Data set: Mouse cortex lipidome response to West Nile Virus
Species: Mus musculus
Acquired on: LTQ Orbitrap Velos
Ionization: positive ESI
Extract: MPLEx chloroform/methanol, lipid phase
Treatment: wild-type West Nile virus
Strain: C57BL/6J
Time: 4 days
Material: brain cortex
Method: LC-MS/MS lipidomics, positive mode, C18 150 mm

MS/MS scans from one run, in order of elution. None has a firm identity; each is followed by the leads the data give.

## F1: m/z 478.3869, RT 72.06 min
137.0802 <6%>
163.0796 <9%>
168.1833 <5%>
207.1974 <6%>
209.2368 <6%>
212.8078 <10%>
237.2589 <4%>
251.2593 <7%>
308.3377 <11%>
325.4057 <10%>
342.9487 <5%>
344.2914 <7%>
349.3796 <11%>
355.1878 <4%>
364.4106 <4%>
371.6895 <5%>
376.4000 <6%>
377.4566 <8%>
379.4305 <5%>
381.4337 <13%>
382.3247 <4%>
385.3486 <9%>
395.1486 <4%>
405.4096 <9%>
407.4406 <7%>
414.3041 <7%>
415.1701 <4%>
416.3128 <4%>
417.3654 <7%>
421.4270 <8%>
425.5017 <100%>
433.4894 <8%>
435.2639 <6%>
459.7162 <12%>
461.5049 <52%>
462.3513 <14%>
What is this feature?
Tentative composition C29H52NO4+.

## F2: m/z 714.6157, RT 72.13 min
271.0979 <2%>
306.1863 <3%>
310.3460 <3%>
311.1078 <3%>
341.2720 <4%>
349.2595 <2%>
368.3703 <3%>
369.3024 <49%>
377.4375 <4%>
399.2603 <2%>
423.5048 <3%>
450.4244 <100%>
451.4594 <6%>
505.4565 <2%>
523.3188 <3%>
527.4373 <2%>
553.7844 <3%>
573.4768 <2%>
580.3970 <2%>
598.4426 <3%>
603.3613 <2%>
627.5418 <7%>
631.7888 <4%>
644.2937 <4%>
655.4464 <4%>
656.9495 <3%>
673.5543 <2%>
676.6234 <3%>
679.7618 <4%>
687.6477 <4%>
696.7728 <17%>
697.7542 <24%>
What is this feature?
Tentative composition C49H80NO2+. This scan alone may not settle the call.

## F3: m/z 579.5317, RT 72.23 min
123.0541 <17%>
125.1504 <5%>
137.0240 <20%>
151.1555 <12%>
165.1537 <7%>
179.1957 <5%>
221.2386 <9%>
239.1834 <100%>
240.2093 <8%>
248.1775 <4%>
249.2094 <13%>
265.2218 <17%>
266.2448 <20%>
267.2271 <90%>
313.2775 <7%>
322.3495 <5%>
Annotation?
Composition C37H71O4+; not identified further. This scan alone may not settle the call.

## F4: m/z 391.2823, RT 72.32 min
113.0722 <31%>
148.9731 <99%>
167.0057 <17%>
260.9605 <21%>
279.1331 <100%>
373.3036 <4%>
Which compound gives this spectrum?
Tentative composition C24H39O4+. This scan alone may not settle the call. Some main peaks are unassigned, so the spectrum may be mixed.

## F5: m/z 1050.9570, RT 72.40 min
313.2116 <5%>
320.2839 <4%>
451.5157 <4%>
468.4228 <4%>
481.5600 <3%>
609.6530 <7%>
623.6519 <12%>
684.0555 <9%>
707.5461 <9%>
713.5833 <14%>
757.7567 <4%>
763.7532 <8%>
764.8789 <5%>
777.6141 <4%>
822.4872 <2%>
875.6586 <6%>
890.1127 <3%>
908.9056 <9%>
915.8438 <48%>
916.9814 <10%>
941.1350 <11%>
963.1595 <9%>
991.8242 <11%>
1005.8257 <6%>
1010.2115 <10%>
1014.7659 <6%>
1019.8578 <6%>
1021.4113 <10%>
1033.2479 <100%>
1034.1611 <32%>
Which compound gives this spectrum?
Tentative composition C65H128NO8+. This scan alone may not settle the call.

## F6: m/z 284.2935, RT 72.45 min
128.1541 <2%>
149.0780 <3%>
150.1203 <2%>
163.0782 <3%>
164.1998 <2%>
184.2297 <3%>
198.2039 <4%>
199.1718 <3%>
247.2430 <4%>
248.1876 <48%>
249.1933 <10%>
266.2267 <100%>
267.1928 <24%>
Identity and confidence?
Tentative composition C18H38NO+. This scan alone may not settle the call.

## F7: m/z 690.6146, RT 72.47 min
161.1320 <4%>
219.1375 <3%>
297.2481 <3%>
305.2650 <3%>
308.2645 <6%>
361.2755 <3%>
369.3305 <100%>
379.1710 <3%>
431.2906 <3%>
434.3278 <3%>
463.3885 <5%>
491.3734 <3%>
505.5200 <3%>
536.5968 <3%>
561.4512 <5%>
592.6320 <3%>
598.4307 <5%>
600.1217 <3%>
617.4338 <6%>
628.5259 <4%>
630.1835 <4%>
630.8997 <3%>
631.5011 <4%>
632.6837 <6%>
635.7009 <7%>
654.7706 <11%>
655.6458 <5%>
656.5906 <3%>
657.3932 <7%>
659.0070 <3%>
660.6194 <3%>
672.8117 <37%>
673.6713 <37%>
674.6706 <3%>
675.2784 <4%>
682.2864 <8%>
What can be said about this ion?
Tentative composition C47H80NO2+. This scan alone may not settle the call.

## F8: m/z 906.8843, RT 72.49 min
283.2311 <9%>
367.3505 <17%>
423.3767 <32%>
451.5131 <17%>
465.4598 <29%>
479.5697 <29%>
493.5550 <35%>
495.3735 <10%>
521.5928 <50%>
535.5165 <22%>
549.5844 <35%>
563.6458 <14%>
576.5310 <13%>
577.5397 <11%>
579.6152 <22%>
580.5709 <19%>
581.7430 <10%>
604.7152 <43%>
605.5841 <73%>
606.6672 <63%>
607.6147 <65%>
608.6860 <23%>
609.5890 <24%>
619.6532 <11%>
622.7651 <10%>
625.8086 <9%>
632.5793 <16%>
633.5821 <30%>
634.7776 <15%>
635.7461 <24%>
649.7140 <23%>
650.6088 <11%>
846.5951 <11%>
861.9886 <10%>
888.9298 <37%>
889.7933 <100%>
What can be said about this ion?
Tentative composition C58H116NO5+. This scan alone may not settle the call.

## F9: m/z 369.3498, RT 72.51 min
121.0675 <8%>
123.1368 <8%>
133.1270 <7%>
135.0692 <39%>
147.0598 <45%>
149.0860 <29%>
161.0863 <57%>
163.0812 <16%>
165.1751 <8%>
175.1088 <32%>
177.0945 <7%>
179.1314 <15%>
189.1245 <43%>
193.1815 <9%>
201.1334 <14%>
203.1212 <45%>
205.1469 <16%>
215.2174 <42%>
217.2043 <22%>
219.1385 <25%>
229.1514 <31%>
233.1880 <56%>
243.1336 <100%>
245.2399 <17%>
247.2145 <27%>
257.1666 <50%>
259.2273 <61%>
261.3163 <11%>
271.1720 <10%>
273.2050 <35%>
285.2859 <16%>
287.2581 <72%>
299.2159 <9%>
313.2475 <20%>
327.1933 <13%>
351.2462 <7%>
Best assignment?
Composition C27H45+; not identified further. This scan alone may not settle the call. Some main peaks are unassigned, so the spectrum may be mixed.

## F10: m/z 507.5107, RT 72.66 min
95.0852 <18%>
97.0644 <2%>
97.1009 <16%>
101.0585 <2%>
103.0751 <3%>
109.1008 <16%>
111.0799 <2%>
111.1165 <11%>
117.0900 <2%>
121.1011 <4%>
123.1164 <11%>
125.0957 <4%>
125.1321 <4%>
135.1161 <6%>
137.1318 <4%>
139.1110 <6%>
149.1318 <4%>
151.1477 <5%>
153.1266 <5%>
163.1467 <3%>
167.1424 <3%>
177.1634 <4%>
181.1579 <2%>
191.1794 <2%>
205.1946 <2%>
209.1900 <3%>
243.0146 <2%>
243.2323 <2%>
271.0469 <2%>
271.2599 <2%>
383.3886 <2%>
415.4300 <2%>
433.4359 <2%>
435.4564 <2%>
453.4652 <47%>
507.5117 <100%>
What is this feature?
Tentative composition C34H67O2+. Confidence 0.52.
Peak assignments: 95.0852: C7H11+; 97.0644: C6H9O+; 97.1009: C7H13+; 103.0751: C5H11O2+; 109.1008: C8H13+; 111.1165: C8H15+; 121.1011: C9H13+; 123.1164: C9H15+; 125.0957: C8H13O+; 125.1321: C9H17+; 135.1161: C10H15+; 137.1318: C10H17+; 139.1110: C9H15O+; 149.1318: C11H17+; 151.1477: C11H19+; 153.1266: C10H17O+; 167.1424: C11H19O+; 177.1634: C13H21+; 181.1579: C12H21O+; 191.1794: C14H23+; 205.1946: C15H25+; 209.1900: C14H25O+; 383.3886: C25H51O2+ loss of C9H16; 435.4564: C30H59O+ loss of C4H8O; 453.4652: C30H61O2+ loss of C4H6; 507.5117: precursor

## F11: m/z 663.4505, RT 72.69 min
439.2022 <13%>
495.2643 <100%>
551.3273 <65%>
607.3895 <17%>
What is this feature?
[M+H]+ of C42H63O4P, probably Tris(2,4-di-tert-butylphenyl)phosphate, CC(C)(C)c1ccc(OP(=O)(Oc2ccc(C(C)(C)C)cc2C(C)(C)C)Oc2ccc(C(C)(C)C)cc2C(C)(C)C)c(C(C)(C)C)c1. Class: Organic phosphoric acids and derivatives. Confidence 0.80.
Possible structures for C42H63O4P [M+H]+ (probability): Tris(2,4-di-tert-butylphenyl)phosphate, CC(C)(C)c1ccc(OP(=O)(Oc2ccc(C(C)(C)C)cc2C(C)(C)C)Oc2ccc(C(C)(C)C)cc2C(C)(C)C)c(C(C)(C)C)c1: 80%; tris(3,5-ditert-butylphenyl) phosphate, CC(C)(C)c1cc(OP(=O)(Oc2cc(C(C)(C)C)cc(C(C)(C)C)c2)Oc2cc(C(C)(C)C)cc(C(C)(C)C)c2)cc(C(C)(C)C)c1: 4%; other: 16%
Peak assignments: 439.2022: C26H32O4P+; 495.2643: C30H40O4P+ loss of C12H24; 551.3273: C34H48O4P+ loss of C8H16; 607.3895: C38H56O4P+ loss of C4H8

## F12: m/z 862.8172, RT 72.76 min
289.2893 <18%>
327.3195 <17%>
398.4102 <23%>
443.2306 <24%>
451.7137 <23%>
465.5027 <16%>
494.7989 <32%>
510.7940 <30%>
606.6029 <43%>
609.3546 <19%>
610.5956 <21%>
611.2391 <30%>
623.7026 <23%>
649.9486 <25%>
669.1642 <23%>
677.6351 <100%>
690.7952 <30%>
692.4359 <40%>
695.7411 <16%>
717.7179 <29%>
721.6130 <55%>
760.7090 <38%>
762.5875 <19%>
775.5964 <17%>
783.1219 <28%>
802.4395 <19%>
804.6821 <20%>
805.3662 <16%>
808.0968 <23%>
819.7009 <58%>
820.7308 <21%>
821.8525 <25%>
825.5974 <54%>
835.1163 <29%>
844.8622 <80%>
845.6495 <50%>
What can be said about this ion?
Tentative composition C55H108NO5+. This scan alone may not settle the call.

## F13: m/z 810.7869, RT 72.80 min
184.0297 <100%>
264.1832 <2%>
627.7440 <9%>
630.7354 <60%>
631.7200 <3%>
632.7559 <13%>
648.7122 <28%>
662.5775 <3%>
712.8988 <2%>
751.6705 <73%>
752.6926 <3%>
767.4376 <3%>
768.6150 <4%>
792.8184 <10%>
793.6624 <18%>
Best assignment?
Tentative composition C51H104NO5+.

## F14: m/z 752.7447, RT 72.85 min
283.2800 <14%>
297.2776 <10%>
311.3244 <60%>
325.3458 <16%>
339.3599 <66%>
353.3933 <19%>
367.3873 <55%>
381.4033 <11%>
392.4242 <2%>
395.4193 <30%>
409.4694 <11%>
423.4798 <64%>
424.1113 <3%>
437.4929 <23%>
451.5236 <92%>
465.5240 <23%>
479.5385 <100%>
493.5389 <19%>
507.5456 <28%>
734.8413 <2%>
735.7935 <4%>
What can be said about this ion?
Tentative composition C48H98NO4+. This scan alone may not settle the call.

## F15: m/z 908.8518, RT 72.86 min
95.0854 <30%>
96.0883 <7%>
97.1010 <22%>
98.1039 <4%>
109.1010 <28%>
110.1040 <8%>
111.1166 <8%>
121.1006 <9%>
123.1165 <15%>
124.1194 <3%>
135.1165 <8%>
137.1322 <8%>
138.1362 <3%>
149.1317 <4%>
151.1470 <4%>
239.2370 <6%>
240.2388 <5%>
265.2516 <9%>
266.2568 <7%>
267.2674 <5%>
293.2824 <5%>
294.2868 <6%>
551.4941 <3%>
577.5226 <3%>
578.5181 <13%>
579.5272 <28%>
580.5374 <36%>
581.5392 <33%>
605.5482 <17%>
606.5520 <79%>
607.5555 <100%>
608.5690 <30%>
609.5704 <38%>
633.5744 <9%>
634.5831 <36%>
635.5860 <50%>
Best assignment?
Tentative composition C57H112NO6+. What was isolated is the M+2 isotope of that ion.
